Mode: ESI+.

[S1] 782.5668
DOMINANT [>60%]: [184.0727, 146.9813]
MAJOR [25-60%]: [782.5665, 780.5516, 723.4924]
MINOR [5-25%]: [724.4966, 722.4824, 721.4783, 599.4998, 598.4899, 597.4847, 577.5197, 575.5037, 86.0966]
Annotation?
Best ion formula, uncertain: C42H82NNaO8P+. Likely class: Glycerophospholipids. Confidence 0.86. tR 569 s.
Peak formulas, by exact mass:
- 86.0966: C5H12N+
- 146.9813: C2H5NaO4P+
- 577.5197: C37H69O4+
- 723.4924: C39H73NaO8P+ loss of C3H9N
- 782.5665: precursor

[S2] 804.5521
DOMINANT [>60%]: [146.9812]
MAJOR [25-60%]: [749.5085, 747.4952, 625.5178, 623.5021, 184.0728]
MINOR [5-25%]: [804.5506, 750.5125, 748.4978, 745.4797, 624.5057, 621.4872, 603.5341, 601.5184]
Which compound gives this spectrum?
Best ion formula, uncertain: C46H79NO8P+. Likely class: Glycerophospholipids. A better scan would help confirm this. Confidence 0.83. tR 581 s.
Peak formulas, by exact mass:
- 601.5184: C39H69O4+
- 603.5341: C39H71O4+
- 745.4797: C43H70O8P+ loss of C3H9N
- 747.4952: C43H72O8P+ loss of C3H7N
- 749.5085: C43H74O8P+ loss of C3H5N
- 804.5506: precursor

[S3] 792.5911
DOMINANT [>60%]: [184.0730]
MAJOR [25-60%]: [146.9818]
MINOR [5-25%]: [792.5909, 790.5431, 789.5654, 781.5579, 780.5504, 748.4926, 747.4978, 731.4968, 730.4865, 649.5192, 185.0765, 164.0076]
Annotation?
Composition C46H83NO7P+; not identified further. A better scan would help confirm this. tR 587 s.

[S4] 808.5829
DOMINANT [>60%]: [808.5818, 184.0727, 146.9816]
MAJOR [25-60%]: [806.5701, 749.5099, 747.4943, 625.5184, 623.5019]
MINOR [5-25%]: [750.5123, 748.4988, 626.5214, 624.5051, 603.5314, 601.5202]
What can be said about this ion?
Best ion formula, uncertain: C44H84NNaO8P+. A better scan would help confirm this. Confidence 0.90. tR 602 s.
Peak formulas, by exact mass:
- 146.9816: C2H5NaO4P+
- 601.5202: C39H69O4+
- 749.5099: C41H75NaO8P+ loss of C3H9N
- 808.5818: precursor

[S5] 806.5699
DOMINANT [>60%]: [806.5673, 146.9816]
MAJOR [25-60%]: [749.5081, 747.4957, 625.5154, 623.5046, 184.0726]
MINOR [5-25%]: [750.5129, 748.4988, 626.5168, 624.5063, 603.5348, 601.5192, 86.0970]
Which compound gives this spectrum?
Best ion formula, uncertain: C46H81NO8P+. Confidence 0.63. tR 603 s.
Peak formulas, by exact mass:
- 86.0970: C5H12N+
- 601.5192: C39H69O4+
- 603.5348: C39H71O4+
- 623.5046: C41H67O4+
- 747.4957: C43H72O8P+ loss of C3H9N
- 748.4988: C43H73O8P+•
- 749.5081: C43H74O8P+ loss of C3H7N
- 806.5673: precursor

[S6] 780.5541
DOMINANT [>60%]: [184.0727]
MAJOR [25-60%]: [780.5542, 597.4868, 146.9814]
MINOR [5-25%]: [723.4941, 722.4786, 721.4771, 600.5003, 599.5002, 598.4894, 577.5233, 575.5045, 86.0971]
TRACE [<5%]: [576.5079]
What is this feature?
Best ion formula, uncertain: C42H80NNaO8P+. Likely class: Glycerophospholipids. Confidence 0.62. tR 608 s.
Peak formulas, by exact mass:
- 86.0971: C5H12N+
- 146.9814: C2H5NaO4P+
- 575.5045: C37H67O4+
- 577.5233: C40H67NO+•
- 721.4771: C39H71NaO8P+ loss of C3H9N
- 723.4941: C39H73NaO8P+ loss of C3H7N
- 780.5542: precursor

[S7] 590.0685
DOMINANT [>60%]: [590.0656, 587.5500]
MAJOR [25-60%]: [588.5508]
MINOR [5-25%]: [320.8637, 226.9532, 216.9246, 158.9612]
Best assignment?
Reads as inorganic or metal-containing ion. A better scan would help confirm this. Confidence 0.78. tR 613 s.

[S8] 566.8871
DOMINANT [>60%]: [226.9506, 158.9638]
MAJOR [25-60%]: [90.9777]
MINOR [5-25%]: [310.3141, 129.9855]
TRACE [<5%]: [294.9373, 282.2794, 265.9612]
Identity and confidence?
Reads as inorganic or metal-containing ion. Confidence 0.80. tR 621 s.

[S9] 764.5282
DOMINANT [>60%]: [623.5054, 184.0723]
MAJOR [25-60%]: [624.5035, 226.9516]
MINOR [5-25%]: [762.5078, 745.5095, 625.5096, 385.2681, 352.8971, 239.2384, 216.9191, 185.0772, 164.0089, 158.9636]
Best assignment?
Best ion formula, uncertain: C43H75NO8P+. Likely class: Glycerophospholipids. A better scan would help confirm this. Confidence 0.86. tR 625 s.
Peak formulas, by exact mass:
- 623.5054: C41H67O4+

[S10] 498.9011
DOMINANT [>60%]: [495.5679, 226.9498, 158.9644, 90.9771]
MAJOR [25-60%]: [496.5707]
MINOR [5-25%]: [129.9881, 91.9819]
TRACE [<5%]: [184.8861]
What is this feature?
Reads as inorganic or metal-containing ion. Confidence 0.80. tR 636 s.

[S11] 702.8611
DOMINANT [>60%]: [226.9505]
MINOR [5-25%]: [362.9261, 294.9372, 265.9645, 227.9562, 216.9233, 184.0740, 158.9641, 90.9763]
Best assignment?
Probably not a sample metabolite as such: salt cluster ion, C7H14O21P2Na9+. A better scan would help confirm this. Confidence 0.78. tR 636 s.

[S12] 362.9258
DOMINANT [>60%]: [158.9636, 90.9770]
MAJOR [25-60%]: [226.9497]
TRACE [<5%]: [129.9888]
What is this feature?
Reads as inorganic or metal-containing ion. Confidence 0.80. tR 644 s.

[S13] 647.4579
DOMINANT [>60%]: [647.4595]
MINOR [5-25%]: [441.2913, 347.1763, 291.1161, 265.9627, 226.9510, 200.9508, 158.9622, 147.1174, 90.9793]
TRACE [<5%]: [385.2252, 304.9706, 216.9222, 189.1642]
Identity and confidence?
Likely formula C42H63O3P ([M+H]+, ion C42H64O3P+). tR 651 s.

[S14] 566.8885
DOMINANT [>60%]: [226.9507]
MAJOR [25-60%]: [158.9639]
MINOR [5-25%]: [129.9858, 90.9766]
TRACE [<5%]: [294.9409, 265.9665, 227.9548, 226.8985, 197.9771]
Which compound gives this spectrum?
Reads as inorganic or metal-containing ion. Confidence 0.80. tR 651 s.

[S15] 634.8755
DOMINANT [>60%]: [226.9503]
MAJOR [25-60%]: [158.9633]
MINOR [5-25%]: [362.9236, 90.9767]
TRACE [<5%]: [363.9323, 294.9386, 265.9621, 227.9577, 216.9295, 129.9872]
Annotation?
Reads as inorganic or metal-containing ion. Confidence 0.80. tR 654 s.

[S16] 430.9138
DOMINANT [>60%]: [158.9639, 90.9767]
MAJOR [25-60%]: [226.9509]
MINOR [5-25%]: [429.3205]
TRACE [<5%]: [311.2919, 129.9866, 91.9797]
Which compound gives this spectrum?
Probably not a sample metabolite as such: salt cluster ion, C6H6O12Na7+. Confidence 0.84. tR 659 s.

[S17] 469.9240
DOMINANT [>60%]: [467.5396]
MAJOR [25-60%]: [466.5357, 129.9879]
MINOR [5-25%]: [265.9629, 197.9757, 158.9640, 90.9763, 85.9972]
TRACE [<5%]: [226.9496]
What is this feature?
Reads as inorganic or metal-containing ion. Confidence 0.80. tR 669 s.

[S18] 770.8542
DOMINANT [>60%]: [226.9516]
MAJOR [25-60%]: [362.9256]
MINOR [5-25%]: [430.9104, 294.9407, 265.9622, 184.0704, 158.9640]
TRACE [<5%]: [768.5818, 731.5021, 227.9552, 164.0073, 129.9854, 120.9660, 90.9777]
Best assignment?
Probably not a sample metabolite as such: salt cluster ion, C11H7O18F6Na10+. A better scan would help confirm this. Confidence 0.88. tR 669 s.

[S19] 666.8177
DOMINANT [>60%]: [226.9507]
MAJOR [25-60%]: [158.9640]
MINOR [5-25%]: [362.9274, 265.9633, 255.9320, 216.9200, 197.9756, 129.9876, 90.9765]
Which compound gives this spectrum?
Reads as inorganic or metal-containing ion. Confidence 0.80. tR 671 s.

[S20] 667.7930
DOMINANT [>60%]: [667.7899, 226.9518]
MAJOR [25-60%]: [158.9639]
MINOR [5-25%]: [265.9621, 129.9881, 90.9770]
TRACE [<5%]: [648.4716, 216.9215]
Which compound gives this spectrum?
Reads as inorganic or metal-containing ion. Confidence 0.80. tR 672 s.

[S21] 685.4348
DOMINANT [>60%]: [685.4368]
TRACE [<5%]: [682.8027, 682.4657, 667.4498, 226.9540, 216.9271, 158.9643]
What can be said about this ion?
Composition C42H63NaO4P+; not identified further. This ion alone may not settle the call. tR 680 s.

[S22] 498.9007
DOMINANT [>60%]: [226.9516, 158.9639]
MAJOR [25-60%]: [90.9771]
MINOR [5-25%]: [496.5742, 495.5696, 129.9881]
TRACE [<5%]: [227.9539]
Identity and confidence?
Probably not a sample metabolite as such: salt cluster ion, C7H3O10F6Na6+. Confidence 0.96. tR 681 s.

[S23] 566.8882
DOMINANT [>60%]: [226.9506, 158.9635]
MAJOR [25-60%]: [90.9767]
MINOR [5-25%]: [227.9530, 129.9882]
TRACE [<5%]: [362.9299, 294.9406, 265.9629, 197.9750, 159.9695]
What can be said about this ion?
Reads as inorganic or metal-containing ion. Confidence 0.80. tR 683 s.

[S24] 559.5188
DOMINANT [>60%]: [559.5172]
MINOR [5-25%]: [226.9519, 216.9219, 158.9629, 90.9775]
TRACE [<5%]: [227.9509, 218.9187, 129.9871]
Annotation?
Reads as inorganic or metal-containing ion. Confidence 0.80. tR 684 s.

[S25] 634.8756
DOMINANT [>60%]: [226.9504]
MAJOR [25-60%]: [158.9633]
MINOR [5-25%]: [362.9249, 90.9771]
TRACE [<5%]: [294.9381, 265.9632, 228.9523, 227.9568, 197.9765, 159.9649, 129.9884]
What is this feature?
Reads as inorganic or metal-containing ion. Confidence 0.80. tR 687 s.

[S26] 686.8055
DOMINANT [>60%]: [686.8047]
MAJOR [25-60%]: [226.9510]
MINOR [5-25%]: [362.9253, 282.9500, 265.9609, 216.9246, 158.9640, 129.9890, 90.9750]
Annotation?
Reads as inorganic or metal-containing ion. Confidence 0.80. tR 690 s.

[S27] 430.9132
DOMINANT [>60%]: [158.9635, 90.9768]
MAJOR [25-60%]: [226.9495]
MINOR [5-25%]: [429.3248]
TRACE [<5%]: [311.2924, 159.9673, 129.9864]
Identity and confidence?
Reads as inorganic or metal-containing ion. Confidence 0.80. tR 692 s.

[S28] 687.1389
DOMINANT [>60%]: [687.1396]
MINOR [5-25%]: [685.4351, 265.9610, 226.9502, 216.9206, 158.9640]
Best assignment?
Reads as inorganic or metal-containing ion. Confidence 0.80. tR 692 s.

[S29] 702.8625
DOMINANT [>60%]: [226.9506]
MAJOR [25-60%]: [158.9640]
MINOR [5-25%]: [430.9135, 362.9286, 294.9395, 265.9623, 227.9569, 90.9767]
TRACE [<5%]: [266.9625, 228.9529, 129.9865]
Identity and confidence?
Probably not a sample metabolite as such: salt cluster ion, C7H14O21P2Na9+. A better scan would help confirm this. Confidence 0.60. tR 697 s.

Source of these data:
Sample origin: Mus musculus
Instrument: impact
Preparation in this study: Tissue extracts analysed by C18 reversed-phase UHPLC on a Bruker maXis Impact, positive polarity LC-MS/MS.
Sample metadata: method: C18 RP-UHPLC positive maXis Impact; material: cervix
